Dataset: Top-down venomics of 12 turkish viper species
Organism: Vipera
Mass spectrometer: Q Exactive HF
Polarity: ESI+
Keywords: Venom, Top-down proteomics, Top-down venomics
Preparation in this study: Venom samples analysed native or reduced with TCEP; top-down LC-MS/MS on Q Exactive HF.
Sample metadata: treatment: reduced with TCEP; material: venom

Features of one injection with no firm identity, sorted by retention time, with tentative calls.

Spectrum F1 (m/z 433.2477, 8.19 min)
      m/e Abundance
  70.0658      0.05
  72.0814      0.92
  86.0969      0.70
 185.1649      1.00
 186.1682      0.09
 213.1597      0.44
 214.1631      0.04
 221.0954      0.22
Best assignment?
Likely formula C19H36N4O5S ([M+H]+, ion C19H37N4O5S+). Estimated probability 0.86.
Annotated peaks: 70.0658 = C4H8N+; 72.0814 = C4H10N+; 86.0969 = C5H12N+; 185.1649 = C10H21N2O+; 213.1597 = C11H21N2O2+

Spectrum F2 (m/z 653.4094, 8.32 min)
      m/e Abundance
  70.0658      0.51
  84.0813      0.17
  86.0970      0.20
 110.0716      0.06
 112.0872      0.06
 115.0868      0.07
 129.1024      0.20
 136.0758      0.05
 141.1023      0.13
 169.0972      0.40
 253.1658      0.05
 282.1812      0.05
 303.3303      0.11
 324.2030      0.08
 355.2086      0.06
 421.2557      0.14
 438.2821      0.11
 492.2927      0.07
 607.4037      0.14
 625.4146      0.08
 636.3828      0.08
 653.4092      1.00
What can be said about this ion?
Precursor loses NH3 to 636.3828, CO to 625.4146, CH2O2 to 607.4037. By mass alone: 169.0972 C8H13N2O2+, 141.1023 C7H13N2O+, 136.0758 C8H10NO+, 115.0868 C5H11N2O+, 112.0872 C5H10N3+, 110.0716 C5H8N3+, 86.0970 C5H12N+, 84.0813 C5H10N+.

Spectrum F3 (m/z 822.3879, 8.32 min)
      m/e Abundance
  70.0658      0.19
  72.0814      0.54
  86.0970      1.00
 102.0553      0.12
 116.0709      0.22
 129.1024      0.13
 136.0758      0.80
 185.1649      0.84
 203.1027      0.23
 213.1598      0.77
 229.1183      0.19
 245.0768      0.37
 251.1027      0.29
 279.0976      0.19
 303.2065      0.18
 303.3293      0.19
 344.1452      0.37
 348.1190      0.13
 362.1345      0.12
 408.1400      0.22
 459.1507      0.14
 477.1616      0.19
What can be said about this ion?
By mass alone: 136.0758 C8H10NO+, 116.0709 C5H10NO2+, 102.0553 C4H8NO2+, 86.0970 C5H12N+.

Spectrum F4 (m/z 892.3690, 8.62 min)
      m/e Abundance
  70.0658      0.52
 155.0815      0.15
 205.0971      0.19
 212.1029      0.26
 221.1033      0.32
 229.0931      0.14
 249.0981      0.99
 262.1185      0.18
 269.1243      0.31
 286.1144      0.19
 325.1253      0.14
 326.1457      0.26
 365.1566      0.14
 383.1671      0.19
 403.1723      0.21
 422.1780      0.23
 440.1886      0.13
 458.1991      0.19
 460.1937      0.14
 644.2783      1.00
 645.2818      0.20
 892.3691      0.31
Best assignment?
By mass alone: 155.0815 C7H11N2O2+.

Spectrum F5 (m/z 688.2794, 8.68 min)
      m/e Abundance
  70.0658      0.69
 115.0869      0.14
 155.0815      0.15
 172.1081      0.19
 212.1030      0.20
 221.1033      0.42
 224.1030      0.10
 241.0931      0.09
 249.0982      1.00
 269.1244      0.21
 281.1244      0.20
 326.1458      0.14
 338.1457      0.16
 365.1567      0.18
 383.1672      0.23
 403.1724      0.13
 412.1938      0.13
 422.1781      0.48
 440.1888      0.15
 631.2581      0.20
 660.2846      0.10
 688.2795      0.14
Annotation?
Ion formula probably C28H38N11O10+. Estimated probability 0.65.
Annotated peaks: 70.0658 = C4H8N+; 115.0869 = C5H11N2O+; 155.0815 = C7H11N2O2+; 172.1081 = C7H14N3O2+; 212.1030 = C9H14N3O3+; 221.1033 = C10H13N4O2+; 224.1030 = C10H14N3O3+; 241.0931 = C9H13N4O4+; 249.0982 = C11H13N4O3+; 269.1244 = C11H17N4O4+; 281.1244 = C12H17N4O4+; 440.1888 = C17H26N7O7+; 631.2581 = C26H35N10O9+ loss of C2H3NO; 660.2846 = C27H38N11O9+ loss of CO; 688.2795 = precursor

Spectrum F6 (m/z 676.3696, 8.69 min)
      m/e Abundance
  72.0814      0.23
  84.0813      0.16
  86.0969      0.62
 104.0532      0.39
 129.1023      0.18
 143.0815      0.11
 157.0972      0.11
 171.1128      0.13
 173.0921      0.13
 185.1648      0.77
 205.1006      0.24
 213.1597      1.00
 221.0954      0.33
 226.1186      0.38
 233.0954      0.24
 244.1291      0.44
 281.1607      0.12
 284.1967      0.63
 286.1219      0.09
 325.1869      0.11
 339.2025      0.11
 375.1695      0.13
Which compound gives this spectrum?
By mass alone: 173.0921 C7H13N2O3+, 171.1128 C8H15N2O2+, 157.0972 C7H13N2O2+, 143.0815 C6H11N2O2+, 86.0969 C5H12N+, 84.0813 C5H10N+.

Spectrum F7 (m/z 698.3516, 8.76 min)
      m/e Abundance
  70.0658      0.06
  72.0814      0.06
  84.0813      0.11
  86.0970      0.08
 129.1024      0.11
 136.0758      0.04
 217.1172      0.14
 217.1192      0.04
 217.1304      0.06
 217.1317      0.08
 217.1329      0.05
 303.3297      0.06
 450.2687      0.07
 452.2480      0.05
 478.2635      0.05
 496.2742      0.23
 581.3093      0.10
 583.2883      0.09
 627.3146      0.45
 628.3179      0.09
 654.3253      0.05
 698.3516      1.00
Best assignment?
By mass alone: 136.0758 C8H10NO+, 86.0970 C5H12N+, 84.0813 C5H10N+.

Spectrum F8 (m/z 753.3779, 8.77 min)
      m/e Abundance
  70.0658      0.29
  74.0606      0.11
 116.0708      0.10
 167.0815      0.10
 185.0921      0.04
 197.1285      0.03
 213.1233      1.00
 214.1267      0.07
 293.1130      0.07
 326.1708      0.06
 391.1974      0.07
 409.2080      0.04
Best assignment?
By mass alone: 167.0815 C8H11N2O2+, 116.0708 C5H10NO2+, 74.0606 C3H8NO+.

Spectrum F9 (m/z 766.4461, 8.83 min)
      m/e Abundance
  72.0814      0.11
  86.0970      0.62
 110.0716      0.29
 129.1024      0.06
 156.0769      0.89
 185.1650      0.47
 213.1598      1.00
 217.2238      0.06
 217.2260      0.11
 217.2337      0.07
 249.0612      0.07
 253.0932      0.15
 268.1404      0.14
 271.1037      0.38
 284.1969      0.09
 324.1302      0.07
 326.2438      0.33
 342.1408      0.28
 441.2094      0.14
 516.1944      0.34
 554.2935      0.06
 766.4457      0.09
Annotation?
By mass alone: 156.0769 C6H10N3O2+, 110.0716 C5H8N3+, 86.0970 C5H12N+.

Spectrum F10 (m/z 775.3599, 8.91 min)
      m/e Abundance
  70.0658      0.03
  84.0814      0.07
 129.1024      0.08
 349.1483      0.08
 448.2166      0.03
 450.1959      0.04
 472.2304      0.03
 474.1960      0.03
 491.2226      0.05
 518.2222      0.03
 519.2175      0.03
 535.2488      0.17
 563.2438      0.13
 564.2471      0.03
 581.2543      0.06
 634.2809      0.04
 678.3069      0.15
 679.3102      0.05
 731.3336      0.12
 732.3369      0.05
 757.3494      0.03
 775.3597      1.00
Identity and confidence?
Precursor loses H2O to 757.3494. By mass alone: 84.0814 C5H10N+.

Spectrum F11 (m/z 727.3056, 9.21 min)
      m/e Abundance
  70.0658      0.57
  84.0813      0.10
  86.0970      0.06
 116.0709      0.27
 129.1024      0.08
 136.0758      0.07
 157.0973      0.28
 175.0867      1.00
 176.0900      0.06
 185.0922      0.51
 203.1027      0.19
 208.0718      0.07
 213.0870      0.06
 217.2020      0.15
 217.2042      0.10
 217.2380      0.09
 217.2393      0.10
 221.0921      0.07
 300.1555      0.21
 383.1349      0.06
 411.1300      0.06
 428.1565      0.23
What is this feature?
By mass alone: 157.0973 C7H13N2O2+, 136.0758 C8H10NO+, 116.0709 C5H10NO2+, 86.0970 C5H12N+, 84.0813 C5H10N+.

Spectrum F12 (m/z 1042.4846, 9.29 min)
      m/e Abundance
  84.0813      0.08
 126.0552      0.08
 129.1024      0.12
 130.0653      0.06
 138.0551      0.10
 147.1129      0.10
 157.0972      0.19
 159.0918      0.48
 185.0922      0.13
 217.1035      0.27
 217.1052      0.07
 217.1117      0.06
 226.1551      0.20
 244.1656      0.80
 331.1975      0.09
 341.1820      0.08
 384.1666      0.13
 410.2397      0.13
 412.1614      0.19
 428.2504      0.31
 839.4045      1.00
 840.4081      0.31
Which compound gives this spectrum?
Precursor loses C8H13NO5 to 839.4045. By mass alone: 159.0918 C10H11N2+, 157.0972 C7H13N2O2+, 147.1129 C6H15N2O2+, 138.0551 C7H8NO2+, 130.0653 C9H8N+, 126.0552 C6H8NO2+, 84.0813 C5H10N+.

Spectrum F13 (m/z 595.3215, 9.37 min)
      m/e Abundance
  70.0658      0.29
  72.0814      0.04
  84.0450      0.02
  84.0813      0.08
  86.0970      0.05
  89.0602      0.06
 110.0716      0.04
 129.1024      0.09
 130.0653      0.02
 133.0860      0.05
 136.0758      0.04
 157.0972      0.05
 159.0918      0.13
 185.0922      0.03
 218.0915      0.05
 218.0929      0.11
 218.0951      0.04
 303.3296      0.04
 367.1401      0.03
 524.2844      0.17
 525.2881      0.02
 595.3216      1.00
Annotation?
Likely formula C26H48N6O7 ([M+K]+, ion C26H48KN6O7+). This ion alone may not settle the call. Estimated probability 0.75.
Annotated peaks: 70.0658 = C4H8N+; 72.0814 = C4H10N+; 84.0450 = C4H6NO+; 84.0813 = C5H10N+; 86.0970 = C5H12N+; 110.0716 = C5H8N3+; 130.0653 = C9H8N+; 136.0758 = C8H10NO+; 157.0972 = C7H13N2O2+; 159.0918 = C10H11N2+; 218.0915 = C9H10N6O+•; 218.0929 = C11H12N3O2+; 218.0951 = C11H17KNO+; 367.1401 = C16H26KNO6+•; 524.2844 = C23H43KN5O6+ loss of C3H5NO; 595.3216 = precursor

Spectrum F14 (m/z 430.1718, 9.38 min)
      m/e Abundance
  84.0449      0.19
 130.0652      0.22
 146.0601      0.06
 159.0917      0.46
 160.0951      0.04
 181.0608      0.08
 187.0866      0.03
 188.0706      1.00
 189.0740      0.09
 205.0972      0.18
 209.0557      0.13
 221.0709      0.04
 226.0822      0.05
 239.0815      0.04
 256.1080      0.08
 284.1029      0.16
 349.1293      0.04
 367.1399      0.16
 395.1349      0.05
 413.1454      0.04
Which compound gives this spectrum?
Tentatively NC(=O)CC(NC(=O)C1CCC(=O)N1)C(=O)NC(Cc1c[nH]c2ccccc12)C(=O)O or a related isomer (C20H23N5O6, [M+H]+). Estimated probability 0.52.
Annotated peaks: 84.0449 = C4H6NO+; 130.0652 = C9H8N+; 146.0601 = C9H8NO+; 159.0917 = C10H11N2+; 181.0608 = C8H9N2O3+; 188.0706 = C11H10NO2+; 205.0972 = C11H13N2O2+; 209.0557 = C9H9N2O4+; 226.0822 = C9H12N3O4+; 239.0815 = C14H11N2O2+; 256.1080 = C14H14N3O2+; 284.1029 = C15H14N3O3+; 349.1293 = C19H17N4O3+ loss of CH7NO3; 367.1399 = C19H19N4O4+ loss of CH5NO2; 395.1349 = C20H19N4O5+ loss of H2O + NH3
Possible structures (probability): NC(=O)CC(NC(=O)C1CCC(=O)N1)C(=O)NC(Cc1c[nH]c2ccccc12)C(=O)O as [M+H]+: 0.32; NC(=O)CC(NC(=O)C(N)CCC(=O)O)C(=O)NC(Cc1c[nH]c2ccccc12)C(=O)O as [M+H-H2O]+: 0.11; NC(=O)CC(NC(=O)C1NCCC1=O)C(=O)NC(Cc1c[nH]c2ccccc12)C(=O)O as [M+H]+: 0.04; other: 0.53

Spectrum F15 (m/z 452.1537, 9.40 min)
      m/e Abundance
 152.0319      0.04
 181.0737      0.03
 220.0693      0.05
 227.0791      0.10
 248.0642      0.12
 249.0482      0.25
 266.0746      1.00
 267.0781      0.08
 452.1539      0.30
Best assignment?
Tentatively NC(=O)CC(NC(=O)C1CCC(=O)N1)C(=O)NC(Cc1c[nH]c2ccccc12)C(=O)O or a related isomer (C20H23N5O6, [M+Na]+). Class: Carboxylic acids and derivatives. Estimated probability 0.63.
Annotated peaks: 152.0319 = C5H7NNaO3+; 220.0693 = C8H11N3NaO3+; 227.0791 = C11H12N2NaO2+; 248.0642 = C9H11N3NaO4+; 249.0482 = C9H10N2NaO5+; 266.0746 = C9H13N3NaO5+; 452.1539 = precursor
Possible structures for C20H23N5O6 [M+Na]+ (probability): NC(=O)CC(NC(=O)C1CCC(=O)N1)C(=O)NC(Cc1c[nH]c2ccccc12)C(=O)O: 0.63; other: 0.37

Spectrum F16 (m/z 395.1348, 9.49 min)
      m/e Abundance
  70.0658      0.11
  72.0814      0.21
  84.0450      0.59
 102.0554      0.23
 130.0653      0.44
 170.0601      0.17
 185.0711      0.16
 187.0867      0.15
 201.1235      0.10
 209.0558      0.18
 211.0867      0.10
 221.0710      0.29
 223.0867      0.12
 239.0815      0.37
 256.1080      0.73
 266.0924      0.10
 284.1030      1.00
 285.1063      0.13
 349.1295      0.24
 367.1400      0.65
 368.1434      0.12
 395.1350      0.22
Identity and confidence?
Ion formula probably C20H19N4O5+. Estimated probability 0.65.
Annotated peaks: 70.0658 = C4H8N+; 72.0814 = C4H10N+; 84.0450 = C4H6NO+; 102.0554 = C4H8NO2+; 130.0653 = C9H8N+; 170.0601 = C11H8NO+; 185.0711 = C11H9N2O+; 187.0867 = C11H11N2O+; 209.0558 = C9H9N2O4+; 211.0867 = C13H11N2O+; 221.0710 = C14H9N2O+; 223.0867 = C14H11N2O+; 239.0815 = C14H11N2O2+; 256.1080 = C14H14N3O2+; 266.0924 = C15H12N3O2+; 284.1030 = C15H14N3O3+; 349.1295 = C19H17N4O3+ loss of CH2O2; 367.1400 = C19H19N4O4+ loss of CO; 395.1350 = precursor

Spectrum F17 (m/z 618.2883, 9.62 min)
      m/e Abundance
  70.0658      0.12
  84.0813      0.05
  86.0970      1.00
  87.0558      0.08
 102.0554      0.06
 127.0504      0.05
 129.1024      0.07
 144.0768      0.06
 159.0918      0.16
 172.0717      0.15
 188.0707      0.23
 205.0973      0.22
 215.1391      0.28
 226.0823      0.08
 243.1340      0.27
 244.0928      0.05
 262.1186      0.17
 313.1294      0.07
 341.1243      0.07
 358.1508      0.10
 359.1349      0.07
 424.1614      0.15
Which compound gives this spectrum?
Likely formula C28H39N7O9 ([M+H]+, ion C28H40N7O9+). Estimated probability 0.88.
Annotated peaks: 70.0658 = C4H8N+; 84.0813 = C5H10N+; 86.0970 = C5H12N+; 87.0558 = C3H7N2O+; 102.0554 = C4H8NO2+; 127.0504 = C5H7N2O2+; 144.0768 = C5H10N3O2+; 159.0918 = C10H11N2+; 172.0717 = C6H10N3O3+; 188.0707 = C11H10NO2+; 205.0973 = C11H13N2O2+; 215.1391 = C10H19N2O3+; 226.0823 = C9H12N3O4+; 243.1340 = C11H19N2O4+; 244.0928 = C9H14N3O5+; 262.1186 = C13H16N3O3+

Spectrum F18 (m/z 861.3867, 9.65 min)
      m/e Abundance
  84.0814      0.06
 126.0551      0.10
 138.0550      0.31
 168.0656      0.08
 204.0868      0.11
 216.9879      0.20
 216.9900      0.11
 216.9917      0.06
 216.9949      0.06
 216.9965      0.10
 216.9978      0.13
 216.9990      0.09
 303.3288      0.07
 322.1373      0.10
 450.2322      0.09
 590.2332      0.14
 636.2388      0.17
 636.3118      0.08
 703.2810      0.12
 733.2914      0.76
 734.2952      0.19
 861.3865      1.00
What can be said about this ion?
Likely formula C39H54N10O11 ([M+Na]+, ion C39H54N10NaO11+). This ion alone may not settle the call. Estimated probability 0.81.
Annotated peaks: 84.0814 = C5H10N+; 126.0551 = C6H8NO2+; 138.0550 = C7H8NO2+; 168.0656 = C8H10NO3+; 204.0868 = C8H14NO5+; 733.2914 = C33H42N8NaO10+; 861.3865 = precursor

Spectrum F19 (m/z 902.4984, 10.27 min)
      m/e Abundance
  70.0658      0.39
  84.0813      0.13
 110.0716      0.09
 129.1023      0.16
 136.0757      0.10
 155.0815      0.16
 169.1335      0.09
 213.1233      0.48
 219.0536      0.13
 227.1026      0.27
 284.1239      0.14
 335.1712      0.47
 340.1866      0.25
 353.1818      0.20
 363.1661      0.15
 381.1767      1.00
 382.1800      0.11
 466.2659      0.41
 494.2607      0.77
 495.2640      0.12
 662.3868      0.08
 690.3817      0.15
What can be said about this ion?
By mass alone: 169.1335 C9H17N2O+, 155.0815 C7H11N2O2+, 136.0757 C8H10NO+, 110.0716 C5H8N3+, 84.0813 C5H10N+.

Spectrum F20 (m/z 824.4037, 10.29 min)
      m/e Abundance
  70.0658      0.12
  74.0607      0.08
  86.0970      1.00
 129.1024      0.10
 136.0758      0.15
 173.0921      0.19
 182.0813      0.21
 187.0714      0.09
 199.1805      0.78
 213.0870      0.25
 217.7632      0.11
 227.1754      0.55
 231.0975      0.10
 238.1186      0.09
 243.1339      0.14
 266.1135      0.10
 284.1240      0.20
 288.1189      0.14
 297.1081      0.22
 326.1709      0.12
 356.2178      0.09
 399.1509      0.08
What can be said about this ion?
By mass alone: 173.0921 C7H13N2O3+, 136.0758 C8H10NO+, 86.0970 C5H12N+.

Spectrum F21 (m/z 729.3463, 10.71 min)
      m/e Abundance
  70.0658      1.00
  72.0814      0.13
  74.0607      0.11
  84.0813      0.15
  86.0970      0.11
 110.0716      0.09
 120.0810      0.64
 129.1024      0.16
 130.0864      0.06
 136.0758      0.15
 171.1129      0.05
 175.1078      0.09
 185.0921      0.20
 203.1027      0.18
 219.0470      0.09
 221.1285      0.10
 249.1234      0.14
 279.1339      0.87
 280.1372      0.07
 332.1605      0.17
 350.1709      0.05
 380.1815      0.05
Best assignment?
By mass alone: 171.1129 C8H15N2O2+, 136.0758 C8H10NO+, 130.0864 C6H12NO2+, 120.0810 C8H10N+, 110.0716 C5H8N3+, 86.0970 C5H12N+, 84.0813 C5H10N+.

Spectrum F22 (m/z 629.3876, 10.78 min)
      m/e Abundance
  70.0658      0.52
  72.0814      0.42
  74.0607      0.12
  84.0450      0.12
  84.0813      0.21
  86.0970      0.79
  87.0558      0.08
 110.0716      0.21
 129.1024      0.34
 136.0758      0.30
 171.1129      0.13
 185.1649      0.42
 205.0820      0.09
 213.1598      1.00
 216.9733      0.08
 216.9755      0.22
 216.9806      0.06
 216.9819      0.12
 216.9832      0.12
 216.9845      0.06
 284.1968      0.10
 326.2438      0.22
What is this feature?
Ion formula probably C29H53N6O9+. The call may need more than this one scan. Estimated probability 0.61.
Annotated peaks: 70.0658 = C4H8N+; 72.0814 = C4H10N+; 74.0607 = C3H8NO+; 84.0450 = C4H6NO+; 84.0813 = C5H10N+; 86.0970 = C5H12N+; 87.0558 = C3H7N2O+; 110.0716 = C5H8N3+; 136.0758 = C8H10NO+; 171.1129 = C8H15N2O2+; 185.1649 = C10H21N2O+; 205.0820 = C7H13N2O5+; 213.1598 = C11H21N2O2+; 216.9832 = C4HN4O7+; 216.9845 = C4HN4O7+; 284.1968 = C14H26N3O3+; 326.2438 = C17H32N3O3+
